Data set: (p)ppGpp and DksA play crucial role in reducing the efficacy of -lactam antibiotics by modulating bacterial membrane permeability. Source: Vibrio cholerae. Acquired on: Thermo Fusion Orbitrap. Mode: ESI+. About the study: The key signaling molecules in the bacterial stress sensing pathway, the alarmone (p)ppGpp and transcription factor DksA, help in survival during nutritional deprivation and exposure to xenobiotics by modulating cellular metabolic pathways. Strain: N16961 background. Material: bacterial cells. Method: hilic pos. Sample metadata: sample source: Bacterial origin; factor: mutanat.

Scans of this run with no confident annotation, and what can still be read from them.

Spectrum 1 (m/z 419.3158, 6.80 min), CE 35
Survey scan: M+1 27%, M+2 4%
57.0701 27 C4H9+
71.0860 47 C5H11+
85.1014 28 C6H13+
112.8960 19
147.1191 11
149.0241 100 C8H5O3+
149.9728 10
149.9905 12
149.9996 13
150.0073 9
212.8522 21
242.2712 11
389.4012 10
Annotation?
C26H43O4+; most likely C26H42O4 as [M+H]+. No structure assigned. Class: Benzene and substituted derivatives. A better scan would help confirm this. Estimated probability 0.85.
Possible structures for C26H42O4 [M+H]+ (probability): Maxacalcitol, C=C1C(=CC=C2CCCC3(C)C2CCC3C(C)OCCC(C)(C)O)CC(O)CC1O, p=0.39 | Diisononyl phthalate, CC(C)CCCCCCOC(=O)c1ccccc1C(=O)OCCCCCCC(C)C, p=0.10 | Octyl decyl phthalate, CCCCCCCCCCOC(=O)c1ccccc1C(=O)OCCCCCCCC, p=0.05 | Dinonyl phthalate, CCCCCCCCCOC(=O)c1ccccc1C(=O)OCCCCCCCCC, p=0.03 | none of these, p=0.43

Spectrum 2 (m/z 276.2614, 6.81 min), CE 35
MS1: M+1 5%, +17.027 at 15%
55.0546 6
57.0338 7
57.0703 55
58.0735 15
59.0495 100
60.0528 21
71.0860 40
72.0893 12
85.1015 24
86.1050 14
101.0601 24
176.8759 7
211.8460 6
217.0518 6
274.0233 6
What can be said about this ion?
C16H35O3+; most likely C16H34O3 as [M+H]+. No structure assigned. The selected precursor is its M+1 isotope peak. Estimated probability 0.91.

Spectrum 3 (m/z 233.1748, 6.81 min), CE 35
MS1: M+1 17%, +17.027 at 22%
55.0173 6 C3H3O+
57.0339 100 C3H5O+
59.0495 35 C3H7O+
72.0813 42
78.0120 7
80.1061 6
84.0680 7
115.0755 7 C6H11O2+
150.0774 7
196.8782 12
What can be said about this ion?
Best ion formula, uncertain: C12H25O4+. Estimated probability 0.82.
